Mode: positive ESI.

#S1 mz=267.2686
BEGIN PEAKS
    Masse 55.055, Int. 21 (C4H7+)
    Masse 57.071, Int. 37 (C4H9+)
    Masse 67.055, Int. 30 (C5H7+)
    Masse 69.070, Int. 36 (C5H9+ (loss of C13H26O))
    Masse 71.086, Int. 32 (C5H11+ (loss of C13H24O))
    Masse 81.070, Int. 70 (C6H9+ (loss of C12H26O))
    Masse 83.086, Int. 72 (C6H11+ (loss of C12H24O))
    Masse 85.102, Int. 18 (C6H13+ (loss of C12H22O))
    Masse 95.086, Int. 100 (C7H11+ (loss of C11H24O))
    Masse 97.065, Int. 23 (C6H9O+ (loss of C12H26))
    Masse 97.101, Int. 43 (C7H13+ (loss of C11H22O))
    Masse 101.096, Int. 28 (C6H13O+ (loss of C12H22))
    Masse 109.102, Int. 69 (C8H13+ (loss of C10H22O))
    Masse 111.117, Int. 21 (C8H15+ (loss of C10H20O))
    Masse 123.117, Int. 28 (C9H15+ (loss of C9H20O))
    Masse 127.075, Int. 31
    Masse 137.133, Int. 12 (C10H17+ (loss of C8H18O))
    Masse 155.107, Int. 23
    Masse 167.144, Int. 42 (C11H19O+ (loss of C7H16))
    Masse 220.907, Int. 18
    Masse 249.259, Int. 13 (C18H33+ (loss of H2O))
    Masse 267.268, Int. 14 (C18H35O+ (precursor))
END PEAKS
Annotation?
Tentatively the lipid FOH 18:2 (C18H34O, [M+H]+). Confidence 0.52. It comes off at 7.5 min.

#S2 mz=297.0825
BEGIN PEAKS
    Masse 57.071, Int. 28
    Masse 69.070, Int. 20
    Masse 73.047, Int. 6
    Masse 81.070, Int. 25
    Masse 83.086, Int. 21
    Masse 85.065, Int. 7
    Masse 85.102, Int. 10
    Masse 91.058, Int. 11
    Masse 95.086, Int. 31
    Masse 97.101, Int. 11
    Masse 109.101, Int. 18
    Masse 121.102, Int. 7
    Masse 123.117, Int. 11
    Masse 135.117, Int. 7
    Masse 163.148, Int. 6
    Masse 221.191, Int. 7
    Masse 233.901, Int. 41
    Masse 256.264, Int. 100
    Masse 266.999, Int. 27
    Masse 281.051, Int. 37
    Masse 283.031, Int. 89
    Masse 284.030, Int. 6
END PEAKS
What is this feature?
Likely metal adduct ion. Confidence 0.59. It comes off at 7.6 min.

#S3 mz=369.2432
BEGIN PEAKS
    Masse 51.998, Int. 5
    Masse 57.070, Int. 54 (C4H9+)
    Masse 59.950, Int. 5
    Masse 60.081, Int. 5
    Masse 67.055, Int. 6 (C5H7+)
    Masse 69.071, Int. 8 (C5H9+)
    Masse 109.101, Int. 7 (C8H13+)
    Masse 191.945, Int. 6
    Masse 201.128, Int. 8 (C14H17O+ (loss of C10H16O2))
    Masse 203.108, Int. 11 (C13H15O2+ (loss of C11H18O))
    Masse 219.945, Int. 6
    Masse 229.122, Int. 37 (C15H17O2+ (loss of C9H16O))
    Masse 257.118, Int. 22 (C16H17O3+ (loss of C8H16))
    Masse 283.141, Int. 6
    Masse 285.186, Int. 11 (C19H25O2+ (loss of C5H8O))
    Masse 313.180, Int. 100 (C20H25O3+ (loss of C4H8))
    Masse 324.327, Int. 75
    Masse 369.242, Int. 11 (C24H33O3+ (precursor))
END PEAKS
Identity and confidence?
Best ion formula, uncertain: C24H33O3+. Confidence 0.75. It comes off at 7.8 min.
Chance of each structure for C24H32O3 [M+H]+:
  0.12 COc1cc(C=Cc2cc(C(C)(C)C)c(O)c(C(C)(C)C)c2)cc(OC)c1
  0.03 COc1ccc(C=Cc2cc(C(C)(C)C)c(O)c(C(C)(C)C)c2)cc1OC
  0.85 something else

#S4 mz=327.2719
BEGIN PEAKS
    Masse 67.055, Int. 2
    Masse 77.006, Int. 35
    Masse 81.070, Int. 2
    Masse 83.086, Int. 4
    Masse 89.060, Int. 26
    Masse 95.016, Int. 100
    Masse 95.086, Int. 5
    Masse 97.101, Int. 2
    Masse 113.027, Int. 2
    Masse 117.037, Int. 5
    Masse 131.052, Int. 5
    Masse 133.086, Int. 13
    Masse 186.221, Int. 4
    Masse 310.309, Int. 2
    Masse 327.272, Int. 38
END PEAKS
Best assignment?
Small ions: 89.060 C4H9O2+. Possible markers: 89.060 (polyethylene glycol unit). It comes off at 7.4 min.

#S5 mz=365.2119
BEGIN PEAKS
    Masse 57.070, Int. 15 (C4H9+)
    Masse 81.070, Int. 2 (C6H9+)
    Masse 157.102, Int. 3 (C12H13+)
    Masse 159.116, Int. 3 (C12H15+)
    Masse 181.804, Int. 2
    Masse 214.152, Int. 2
    Masse 253.086, Int. 5 (C16H13O3+ (loss of C8H16))
    Masse 290.884, Int. 3
    Masse 301.148, Int. 4
    Masse 309.149, Int. 22 (C20H21O3+ (loss of C4H8))
    Masse 310.152, Int. 3
    Masse 318.951, Int. 3
    Masse 365.212, Int. 100 (C24H29O3+ (precursor))
END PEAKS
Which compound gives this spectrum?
Ion C24H29O3+, likely [M+H]+ of C24H28O3; structure open. Confidence 0.72. It comes off at 7.6 min.
Chance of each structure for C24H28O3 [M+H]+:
  0.29 4-[3-(3,5-ditert-butylphenyl)-3-oxoprop-1-enyl]benzoic acid, CC(C)(C)c1cc(C(=O)C=Cc2ccc(C(=O)O)cc2)cc(C(C)(C)C)c1
  0.08 CC(C)(C)c1cc(CC2C(=O)c3ccccc3C2=O)cc(C(C)(C)C)c1O
  0.05 CCCCc1ccc(C2=Cc3ccc4c(c3OC2)CCC(C)(C)O4)c(O)c1
  0.04 CC(C)(C)c1cc2c(c(C(C)(C)C)c1)OC(=O)C2c1ccc(C2CO2)cc1
  0.54 something else

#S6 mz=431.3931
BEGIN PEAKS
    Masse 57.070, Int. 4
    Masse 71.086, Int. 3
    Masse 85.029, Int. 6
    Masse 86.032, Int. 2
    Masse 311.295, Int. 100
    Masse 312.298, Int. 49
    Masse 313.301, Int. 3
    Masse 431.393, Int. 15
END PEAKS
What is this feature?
The ion is C25H52NO4+. What was isolated is the M+1 isotope of that ion. Confidence 0.97. It comes off at 7.4 min.

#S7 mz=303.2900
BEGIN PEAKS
    Masse 57.071, Int. 46 (C4H9+)
    Masse 59.898, Int. 4
    Masse 71.086, Int. 44 (C5H11+)
    Masse 73.029, Int. 4 (C3H5O2+)
    Masse 80.050, Int. 4
    Masse 81.070, Int. 6 (C6H9+)
    Masse 85.102, Int. 26 (C6H13+)
    Masse 89.060, Int. 100
    Masse 91.054, Int. 5
    Masse 107.071, Int. 77 (C4H11O3+ (loss of C14H28))
    Masse 264.795, Int. 5
    Masse 275.895, Int. 5
END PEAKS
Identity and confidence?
[M+H]+ of C18H38O3; a weak lead is 2-(2-tetradecoxyethoxy)ethanol, CCCCCCCCCCCCCCOCCOCCO or something close to it. Likely class: Organooxygen compounds. Confidence 0.57. It comes off at 8.0 min.
Chance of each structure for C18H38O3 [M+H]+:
  0.57 2-(2-tetradecoxyethoxy)ethanol, CCCCCCCCCCCCCCOCCOCCO
  0.43 something else

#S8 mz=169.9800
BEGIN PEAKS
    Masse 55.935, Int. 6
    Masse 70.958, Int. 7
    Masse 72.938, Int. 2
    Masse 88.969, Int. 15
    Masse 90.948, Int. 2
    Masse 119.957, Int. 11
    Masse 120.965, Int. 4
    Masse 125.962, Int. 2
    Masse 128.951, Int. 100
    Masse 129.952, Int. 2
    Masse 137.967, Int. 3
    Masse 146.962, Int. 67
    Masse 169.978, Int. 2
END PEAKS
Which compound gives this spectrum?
Likely inorganic or metal-containing ion. Confidence 0.80. It comes off at 7.2 min.

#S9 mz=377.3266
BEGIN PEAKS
    Masse 57.070, Int. 42 (C4H9+)
    Masse 64.953, Int. 4
    Masse 71.086, Int. 41 (C5H11+)
    Masse 76.028, Int. 4
    Masse 84.960, Int. 6
    Masse 85.101, Int. 31 (C6H13+)
    Masse 89.060, Int. 100
    Masse 95.086, Int. 6 (C7H11+)
    Masse 107.070, Int. 11 (C4H11O3+)
    Masse 111.113, Int. 5
    Masse 133.086, Int. 47
    Masse 135.955, Int. 5
    Masse 195.123, Int. 57 (C8H19O5+ (loss of C13H26))
    Masse 276.253, Int. 6
END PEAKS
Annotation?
[M+H]+ of C21H44O5; a weak lead is 2-[2-[2-(2-tridecoxyethoxy)ethoxy]ethoxy]ethanol, CCCCCCCCCCCCCOCCOCCOCCOCCO or something close to it. Likely class: Organooxygen compounds. Confidence 0.58. It comes off at 7.3 min.
Chance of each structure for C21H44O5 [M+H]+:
  0.58 2-[2-[2-(2-tridecoxyethoxy)ethoxy]ethoxy]ethanol, CCCCCCCCCCCCCOCCOCCOCCOCCO
  0.42 something else

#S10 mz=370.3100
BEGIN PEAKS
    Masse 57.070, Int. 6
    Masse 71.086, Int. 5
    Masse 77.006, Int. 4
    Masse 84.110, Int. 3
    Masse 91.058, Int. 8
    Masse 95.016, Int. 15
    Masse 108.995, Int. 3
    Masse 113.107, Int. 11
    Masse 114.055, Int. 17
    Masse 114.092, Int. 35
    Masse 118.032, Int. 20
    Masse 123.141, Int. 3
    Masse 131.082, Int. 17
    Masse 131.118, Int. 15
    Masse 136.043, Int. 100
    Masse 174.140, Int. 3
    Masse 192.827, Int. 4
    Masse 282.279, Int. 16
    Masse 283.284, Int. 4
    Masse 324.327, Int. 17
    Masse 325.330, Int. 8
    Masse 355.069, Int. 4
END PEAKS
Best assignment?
Small ions: 131.118 C6H15N2O+, 131.082 C5H11N2O2+, 114.092 C6H12NO+, 114.055 C5H8NO2+, 113.107 C6H13N2+, 71.086 C5H11+, 57.070 C4H9+. It comes off at 7.6 min.

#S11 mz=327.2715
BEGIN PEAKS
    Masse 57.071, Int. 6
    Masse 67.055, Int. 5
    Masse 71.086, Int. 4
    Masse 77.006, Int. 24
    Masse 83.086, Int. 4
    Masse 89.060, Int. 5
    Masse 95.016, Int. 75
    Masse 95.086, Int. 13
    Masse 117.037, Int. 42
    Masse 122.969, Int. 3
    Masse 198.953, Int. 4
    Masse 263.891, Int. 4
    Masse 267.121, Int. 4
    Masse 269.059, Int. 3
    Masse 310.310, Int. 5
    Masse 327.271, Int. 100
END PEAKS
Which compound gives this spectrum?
Small ions: 95.086 C7H11+, 89.060 C4H9O2+, 71.086 C5H11+, 67.055 C5H7+, 57.071 C4H9+. It comes off at 7.9 min.

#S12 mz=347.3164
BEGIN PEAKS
    Masse 57.070, Int. 29 (C4H9+)
    Masse 69.071, Int. 3
    Masse 71.086, Int. 28 (C5H11+)
    Masse 85.102, Int. 17 (C6H13+)
    Masse 89.060, Int. 100
    Masse 107.071, Int. 5 (C4H11O3+)
    Masse 133.086, Int. 15
    Masse 151.097, Int. 26 (C6H15O4+ (loss of C14H28))
END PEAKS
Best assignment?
[M+H]+ of C20H42O4; probably 2-[2-(2-tetradecoxyethoxy)ethoxy]ethanol, CCCCCCCCCCCCCCOCCOCCOCCO or a near isomer. Likely class: Organooxygen compounds. Confidence 0.71. It comes off at 8.0 min.
Chance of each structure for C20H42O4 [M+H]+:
  0.71 2-[2-(2-tetradecoxyethoxy)ethoxy]ethanol, CCCCCCCCCCCCCCOCCOCCOCCO
  0.29 something else

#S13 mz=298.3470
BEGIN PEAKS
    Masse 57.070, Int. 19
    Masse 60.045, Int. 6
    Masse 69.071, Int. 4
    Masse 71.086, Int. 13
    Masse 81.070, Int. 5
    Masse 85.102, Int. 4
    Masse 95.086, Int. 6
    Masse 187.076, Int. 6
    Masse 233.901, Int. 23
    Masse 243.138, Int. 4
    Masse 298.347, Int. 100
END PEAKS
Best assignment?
The ion is C20H44N+. It comes off at 7.8 min.

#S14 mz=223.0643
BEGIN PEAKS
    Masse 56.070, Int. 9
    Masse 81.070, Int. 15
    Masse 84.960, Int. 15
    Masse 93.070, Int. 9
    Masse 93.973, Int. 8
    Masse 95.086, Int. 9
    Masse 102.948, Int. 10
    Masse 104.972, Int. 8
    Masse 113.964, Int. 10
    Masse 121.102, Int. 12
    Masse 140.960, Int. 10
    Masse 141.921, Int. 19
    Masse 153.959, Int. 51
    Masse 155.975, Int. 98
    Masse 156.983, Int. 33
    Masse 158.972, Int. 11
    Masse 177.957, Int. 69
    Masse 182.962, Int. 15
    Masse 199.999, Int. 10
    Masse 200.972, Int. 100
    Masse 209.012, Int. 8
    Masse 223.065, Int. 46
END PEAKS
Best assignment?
Likely inorganic or metal-containing ion. Confidence 0.80. It comes off at 7.6 min.

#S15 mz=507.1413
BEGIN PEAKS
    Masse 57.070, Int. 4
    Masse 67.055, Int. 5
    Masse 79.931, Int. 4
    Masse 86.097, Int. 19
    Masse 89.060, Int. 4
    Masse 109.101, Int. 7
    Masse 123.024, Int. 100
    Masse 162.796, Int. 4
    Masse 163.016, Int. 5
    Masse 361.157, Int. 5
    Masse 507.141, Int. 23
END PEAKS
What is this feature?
Small ions: 109.101 C8H13+, 86.097 C5H12N+, 67.055 C5H7+. Possible markers: 86.097 (leucine or isoleucine immonium). It comes off at 7.9 min.

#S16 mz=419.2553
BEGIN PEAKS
    Masse 57.071, Int. 6 (C4H9+)
    Masse 66.922, Int. 6
    Masse 69.071, Int. 7 (C5H9+)
    Masse 95.086, Int. 6 (C7H11+)
    Masse 97.920, Int. 5
    Masse 111.117, Int. 5 (C8H15+)
    Masse 155.012, Int. 27
    Masse 171.139, Int. 11 (C10H19O2+)
    Masse 184.074, Int. 9
    Masse 203.957, Int. 6
    Masse 267.087, Int. 6
    Masse 402.870, Int. 6
    Masse 403.226, Int. 36 (C25H32NaO3+ (loss of CH4))
    Masse 404.230, Int. 33
    Masse 419.254, Int. 100 (C26H36NaO3+ (precursor))
END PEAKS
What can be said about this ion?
Ion C26H36NaO3+, likely [M+Na]+ of C26H36O3; structure open. Another ion of the same compound would help confirm this. Confidence 0.88. It comes off at 7.9 min.

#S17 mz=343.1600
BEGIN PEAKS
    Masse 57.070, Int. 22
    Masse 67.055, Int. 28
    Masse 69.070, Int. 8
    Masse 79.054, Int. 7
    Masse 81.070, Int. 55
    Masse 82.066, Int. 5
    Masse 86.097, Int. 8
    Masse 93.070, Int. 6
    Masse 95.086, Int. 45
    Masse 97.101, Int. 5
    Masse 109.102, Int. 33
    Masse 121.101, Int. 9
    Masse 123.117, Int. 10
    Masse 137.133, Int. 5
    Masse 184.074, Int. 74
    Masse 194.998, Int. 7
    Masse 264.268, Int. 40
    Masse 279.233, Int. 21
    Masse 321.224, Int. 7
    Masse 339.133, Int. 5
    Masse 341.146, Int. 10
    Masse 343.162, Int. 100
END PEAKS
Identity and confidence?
Small ions: 137.133 C10H17+, 123.117 C9H15+, 121.101 C9H13+, 109.102 C8H13+, 97.101 C7H13+, 95.086 C7H11+, 93.070 C7H9+, 86.097 C5H12N+, 82.066 C5H8N+, 81.070 C6H9+, 79.054 C6H7+, 69.070 C5H9+, 67.055 C5H7+, 57.070 C4H9+. It comes off at 7.9 min.

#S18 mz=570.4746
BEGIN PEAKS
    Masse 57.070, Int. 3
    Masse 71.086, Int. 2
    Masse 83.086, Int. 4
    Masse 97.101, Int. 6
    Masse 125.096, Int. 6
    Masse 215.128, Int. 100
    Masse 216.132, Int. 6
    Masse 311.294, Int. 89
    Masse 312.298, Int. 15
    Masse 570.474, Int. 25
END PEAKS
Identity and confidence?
Candidate ion formulas, none certain: C33H64NO6+ 0.89. Assuming C33H64NO6+: fragment formulas: 311.294 C20H39O2+, 215.128 C11H19O4+, 125.096 C8H13O+, 97.101 C7H13+, 83.086 C6H11+. It comes off at 8.0 min.

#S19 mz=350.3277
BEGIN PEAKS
    Masse 57.070, Int. 9 (C4H9+)
    Masse 69.070, Int. 12 (C5H9+)
    Masse 71.920, Int. 10
    Masse 81.070, Int. 13 (C6H9+)
    Masse 86.013, Int. 10
    Masse 89.060, Int. 93
    Masse 95.085, Int. 15 (C7H11+)
    Masse 109.101, Int. 18 (C8H13+)
    Masse 123.117, Int. 13 (C9H15+)
    Masse 133.086, Int. 17
    Masse 151.097, Int. 100 (C6H15O4+ (loss of C13H29N))
    Masse 281.050, Int. 10
END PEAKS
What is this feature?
[M+NH4]+ of C19H40O4; a weak lead is 2-[2-(2-tridecoxyethoxy)ethoxy]ethanol, CCCCCCCCCCCCCOCCOCCOCCO or something close to it. Confidence 0.51. It comes off at 7.5 min.
Chance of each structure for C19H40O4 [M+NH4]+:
  0.38 2-[2-(2-tridecoxyethoxy)ethoxy]ethanol, CCCCCCCCCCCCCOCCOCCOCCO
  0.05 2-[2-(2-tridecan-2-yloxyethoxy)ethoxy]ethanol, CCCCCCCCCCCC(C)OCCOCCOCCO
  0.04 2-[2-[2-(11-methyldodecoxy)ethoxy]ethoxy]ethanol, CC(C)CCCCCCCCCCOCCOCCOCCO
  0.53 something else

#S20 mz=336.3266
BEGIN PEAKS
    Masse 57.070, Int. 29 (C4H9+)
    Masse 67.055, Int. 47 (C5H7+)
    Masse 69.070, Int. 46 (C5H9+)
    Masse 71.086, Int. 28 (C5H11+)
    Masse 81.070, Int. 92 (C6H9+)
    Masse 83.086, Int. 58 (C6H11+)
    Masse 93.070, Int. 26 (C7H9+)
    Masse 95.086, Int. 100 (C7H11+)
    Masse 97.101, Int. 43 (C7H13+)
    Masse 107.086, Int. 28 (C8H11+)
    Masse 109.101, Int. 52 (C8H13+)
    Masse 111.117, Int. 14 (C8H15+)
    Masse 121.101, Int. 28 (C9H13+)
    Masse 123.117, Int. 39 (C9H15+)
    Masse 125.021, Int. 31
    Masse 133.102, Int. 13 (C10H13+)
    Masse 135.117, Int. 26 (C10H15+)
    Masse 147.117, Int. 14 (C11H15+ (loss of C11H27NO))
    Masse 184.074, Int. 13
    Masse 301.289, Int. 45 (C22H37+ (loss of H2O + NH3))
    Masse 319.299, Int. 71 (C22H39O+ (loss of NH3))
    Masse 336.324, Int. 40 (C22H42NO+ (precursor))
END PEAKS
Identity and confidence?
Tentatively the lipid FA 22:2 amide (C22H41NO, [M+H]+). Confidence 0.90. It comes off at 7.3 min.

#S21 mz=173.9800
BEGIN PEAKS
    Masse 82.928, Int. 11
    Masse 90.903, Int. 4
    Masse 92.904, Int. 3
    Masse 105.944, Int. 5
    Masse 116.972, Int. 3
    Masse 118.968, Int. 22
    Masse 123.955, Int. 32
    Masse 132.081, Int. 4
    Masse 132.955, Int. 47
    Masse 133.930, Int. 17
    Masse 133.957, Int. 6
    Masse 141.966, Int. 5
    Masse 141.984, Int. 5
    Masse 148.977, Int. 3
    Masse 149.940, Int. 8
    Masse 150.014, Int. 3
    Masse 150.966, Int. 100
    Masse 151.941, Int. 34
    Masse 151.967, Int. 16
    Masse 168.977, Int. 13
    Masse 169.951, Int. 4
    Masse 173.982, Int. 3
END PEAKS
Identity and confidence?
Likely inorganic or metal-containing ion. Confidence 0.80. It comes off at 7.6 min.

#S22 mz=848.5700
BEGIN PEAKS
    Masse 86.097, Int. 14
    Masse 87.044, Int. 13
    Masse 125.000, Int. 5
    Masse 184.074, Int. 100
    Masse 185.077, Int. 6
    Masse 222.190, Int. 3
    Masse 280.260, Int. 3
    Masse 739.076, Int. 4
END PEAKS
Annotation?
Small ions: 87.044 C4H7O2+, 86.097 C5H12N+. It comes off at 7.5 min.

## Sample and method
Organism or sample type: Mus musculus
Instrument: Q Exactive
Material: vagina
Method: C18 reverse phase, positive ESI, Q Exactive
Sex: female
Extract: methanol-water (1:1)
Study: ABX 3D Mouse Plates 17-21
Keywords: Antibiotics, mouse models
Repository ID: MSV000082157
